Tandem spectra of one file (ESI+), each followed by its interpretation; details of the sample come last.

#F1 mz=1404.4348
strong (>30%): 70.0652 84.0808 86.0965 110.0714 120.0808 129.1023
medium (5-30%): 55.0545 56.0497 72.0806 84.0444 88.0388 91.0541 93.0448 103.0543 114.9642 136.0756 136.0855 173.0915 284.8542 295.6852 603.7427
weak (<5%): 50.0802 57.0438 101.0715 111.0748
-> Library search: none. No formula scored well. Low-mass fragments fit 136.0756 C8H10NO+, 129.1023 C6H13N2O+, 120.0808 C8H10N+, 110.0714 C5H8N3+, 103.0543 C8H7+, 93.0448 C5H5N2+, 91.0541 C7H7+, 88.0388 C3H6NO2+, 86.0965 C5H12N+, 84.0808 C5H10N+, 84.0444 C4H6NO+, 72.0806 C4H10N+, 70.0652 C4H8N+, 56.0497 C3H6N+, 55.0545 C4H7+. It comes off at 416 s.

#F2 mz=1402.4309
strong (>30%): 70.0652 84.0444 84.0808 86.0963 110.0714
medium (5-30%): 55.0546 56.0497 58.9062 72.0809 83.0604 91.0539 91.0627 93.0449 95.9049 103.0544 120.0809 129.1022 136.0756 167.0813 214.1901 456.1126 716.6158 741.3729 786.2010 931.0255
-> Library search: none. No formula scored well. Low-mass fragments fit 167.0813 C8H11N2O2+, 136.0756 C8H10NO+, 129.1022 C6H13N2O+, 120.0809 C8H10N+, 110.0714 C5H8N3+, 103.0544 C8H7+, 93.0449 C5H5N2+, 91.0539 C7H7+, 86.0963 C5H12N+, 84.0808 C5H10N+, 84.0444 C4H6NO+, 83.0604 C4H7N2+, 72.0809 C4H10N+, 70.0652 C4H8N+, 56.0497 C3H6N+, 55.0546 C4H7+. It comes off at 422 s.

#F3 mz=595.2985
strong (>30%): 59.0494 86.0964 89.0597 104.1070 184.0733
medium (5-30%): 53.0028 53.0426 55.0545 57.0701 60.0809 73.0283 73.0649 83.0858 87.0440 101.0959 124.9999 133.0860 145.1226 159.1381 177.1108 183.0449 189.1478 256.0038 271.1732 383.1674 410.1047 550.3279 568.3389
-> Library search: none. Tentative formulas, best first: C31H44N2NaO8+ 0.09. Low-mass fragments fit 159.1381 C9H19O2+, 145.1226 C8H17O2+, 133.0860 C6H13O3+, 104.1070 C5H14NO+, 101.0959 C6H13O+, 89.0597 C4H9O2+, 87.0440 C4H7O2+, 86.0964 C5H12N+, 83.0858 C6H11+, 73.0649 C4H9O+, 73.0283 C3H5O2+, 60.0809 C3H10N+, 59.0494 C3H7O+, 57.0701 C4H9+, 55.0545 C4H7+. It comes off at 438 s.

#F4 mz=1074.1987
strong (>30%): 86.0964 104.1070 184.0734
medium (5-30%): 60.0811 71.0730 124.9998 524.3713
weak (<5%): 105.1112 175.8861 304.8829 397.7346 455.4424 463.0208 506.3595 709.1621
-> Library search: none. No formula scored well. Low-mass fragments fit 104.1070 C5H14NO+, 86.0964 C5H12N+, 60.0811 C3H10N+. It comes off at 494 s.

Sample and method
Source: Mus musculus
MS platform: Q Exactive
Extract: 70% methanol
Material: blood serum
Data set: BAAT knockout mouse metabolome
